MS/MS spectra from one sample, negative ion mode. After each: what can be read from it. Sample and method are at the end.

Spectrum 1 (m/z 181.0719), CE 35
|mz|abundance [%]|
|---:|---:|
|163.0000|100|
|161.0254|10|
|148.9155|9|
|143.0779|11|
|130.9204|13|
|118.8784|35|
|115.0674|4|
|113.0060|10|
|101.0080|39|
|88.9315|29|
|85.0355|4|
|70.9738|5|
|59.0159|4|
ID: Best ion formula, uncertain: C6H13O6-. A better scan would help confirm this. Much of the strong signal is not assigned to this ion. It comes off at 75.1 min.

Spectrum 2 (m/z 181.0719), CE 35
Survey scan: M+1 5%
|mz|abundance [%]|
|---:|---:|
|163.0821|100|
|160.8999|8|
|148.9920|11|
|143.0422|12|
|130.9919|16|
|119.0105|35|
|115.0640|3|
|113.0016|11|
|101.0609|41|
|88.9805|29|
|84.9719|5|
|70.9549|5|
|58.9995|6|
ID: Best ion formula, uncertain: C6H13O6-. Much of the strong signal is not assigned to this ion. It comes off at 75.2 min.

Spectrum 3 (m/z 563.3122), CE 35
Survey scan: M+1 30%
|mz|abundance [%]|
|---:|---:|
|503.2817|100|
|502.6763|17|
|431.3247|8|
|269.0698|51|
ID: Candidate ion formulas, none certain: C25H47N4O8S- 0.44. It comes off at 75.2 min.

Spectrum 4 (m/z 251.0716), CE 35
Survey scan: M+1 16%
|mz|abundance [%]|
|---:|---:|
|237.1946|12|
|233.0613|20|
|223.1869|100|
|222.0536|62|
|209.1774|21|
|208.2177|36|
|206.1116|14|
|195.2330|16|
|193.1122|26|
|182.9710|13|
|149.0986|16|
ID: Best ion formula, uncertain: C16H11O3-. A better scan would help confirm this. It comes off at 75.3 min.

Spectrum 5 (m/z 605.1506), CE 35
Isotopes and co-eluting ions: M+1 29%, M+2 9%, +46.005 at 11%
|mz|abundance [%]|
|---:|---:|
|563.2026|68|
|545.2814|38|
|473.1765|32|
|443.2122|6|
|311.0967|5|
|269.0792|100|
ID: Best ion formula, uncertain: C28H29O15-. A better scan would help confirm this. Much of the strong signal is not assigned to this ion. It comes off at 75.4 min.

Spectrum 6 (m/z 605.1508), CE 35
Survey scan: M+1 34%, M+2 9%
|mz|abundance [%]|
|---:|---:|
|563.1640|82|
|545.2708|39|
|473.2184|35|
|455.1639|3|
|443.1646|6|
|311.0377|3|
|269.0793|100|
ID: Best ion formula, uncertain: C28H29O15-. A better scan would help confirm this. Much of the strong signal is not assigned to this ion. It comes off at 75.5 min.

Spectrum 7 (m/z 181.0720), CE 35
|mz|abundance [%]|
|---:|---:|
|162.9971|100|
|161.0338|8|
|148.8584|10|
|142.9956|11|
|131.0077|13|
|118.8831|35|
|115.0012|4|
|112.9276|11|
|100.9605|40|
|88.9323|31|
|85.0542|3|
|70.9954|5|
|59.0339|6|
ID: Best ion formula, uncertain: C6H13O6-. A better scan would help confirm this. Much of the strong signal is not assigned to this ion. It comes off at 75.8 min.

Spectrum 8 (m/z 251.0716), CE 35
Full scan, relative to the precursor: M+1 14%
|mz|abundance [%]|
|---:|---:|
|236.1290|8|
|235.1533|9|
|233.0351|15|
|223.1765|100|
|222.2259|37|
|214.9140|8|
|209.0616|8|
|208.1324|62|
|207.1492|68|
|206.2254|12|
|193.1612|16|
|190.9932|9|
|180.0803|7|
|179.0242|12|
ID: Best ion formula, uncertain: C16H11O3-. A better scan would help confirm this. It comes off at 75.9 min.

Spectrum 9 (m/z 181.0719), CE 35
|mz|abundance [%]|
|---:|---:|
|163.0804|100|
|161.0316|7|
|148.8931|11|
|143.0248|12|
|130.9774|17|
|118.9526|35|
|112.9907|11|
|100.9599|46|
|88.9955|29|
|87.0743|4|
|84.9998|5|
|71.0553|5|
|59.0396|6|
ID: Best ion formula, uncertain: C6H13O6-. A better scan would help confirm this. Much of the strong signal is not assigned to this ion. It comes off at 75.9 min.

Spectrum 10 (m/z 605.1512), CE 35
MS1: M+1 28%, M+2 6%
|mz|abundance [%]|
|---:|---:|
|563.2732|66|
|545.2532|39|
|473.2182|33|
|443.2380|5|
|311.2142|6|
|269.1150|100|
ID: Ion formula C28H29O15-; adduct and structure open. A better scan would help confirm this. Much of the strong signal is not assigned to this ion. It comes off at 76.1 min.

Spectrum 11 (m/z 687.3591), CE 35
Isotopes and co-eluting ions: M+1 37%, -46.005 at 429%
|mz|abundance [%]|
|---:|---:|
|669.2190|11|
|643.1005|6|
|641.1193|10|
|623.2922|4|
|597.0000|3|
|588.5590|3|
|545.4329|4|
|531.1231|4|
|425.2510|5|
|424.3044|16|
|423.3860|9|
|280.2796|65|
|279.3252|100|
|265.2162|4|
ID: Best ion formula, uncertain: C34H55O14-. Much of the strong signal is not assigned to this ion. It comes off at 76.2 min.

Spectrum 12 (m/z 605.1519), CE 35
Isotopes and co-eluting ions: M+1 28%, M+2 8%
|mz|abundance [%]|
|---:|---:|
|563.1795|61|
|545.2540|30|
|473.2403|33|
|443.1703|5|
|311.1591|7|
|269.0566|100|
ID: Best ion formula, uncertain: C28H29O15-. A better scan would help confirm this. Much of the strong signal is not assigned to this ion. It comes off at 76.8 min.

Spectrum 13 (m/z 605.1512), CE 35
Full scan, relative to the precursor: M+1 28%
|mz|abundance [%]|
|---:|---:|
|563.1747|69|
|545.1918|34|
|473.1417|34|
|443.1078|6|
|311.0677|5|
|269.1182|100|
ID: Best ion formula, uncertain: C28H29O15-. A better scan would help confirm this. It comes off at 76.9 min.

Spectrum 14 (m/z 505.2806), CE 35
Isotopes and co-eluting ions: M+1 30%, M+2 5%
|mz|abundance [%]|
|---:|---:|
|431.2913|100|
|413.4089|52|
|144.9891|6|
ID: Best ion formula, uncertain: C28H41O8-. A better scan would help confirm this. Much of the strong signal is not assigned to this ion. It comes off at 77.1 min.

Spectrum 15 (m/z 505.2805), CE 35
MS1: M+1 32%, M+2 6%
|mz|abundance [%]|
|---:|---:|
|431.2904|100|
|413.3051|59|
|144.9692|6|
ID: Best ion formula, uncertain: C28H41O8-. A better scan would help confirm this. Much of the strong signal is not assigned to this ion. It comes off at 77.2 min.

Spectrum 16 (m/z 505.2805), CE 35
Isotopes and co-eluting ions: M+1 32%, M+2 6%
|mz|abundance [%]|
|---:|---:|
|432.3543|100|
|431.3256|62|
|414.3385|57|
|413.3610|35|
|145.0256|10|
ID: Best ion formula, uncertain: C28H41O8-. A better scan would help confirm this. Much of the strong signal is not assigned to this ion. It comes off at 77.2 min.

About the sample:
Listed for the study as a whole: Petroselinum crispum, blank sample
Acquired on: LTQ-FT (Thermo Fisher Scientific)
Run details: tissue: shoot; organism: Petroselinum crispum; cultivar: Paramount
Project: LC-MS analysis of parsley
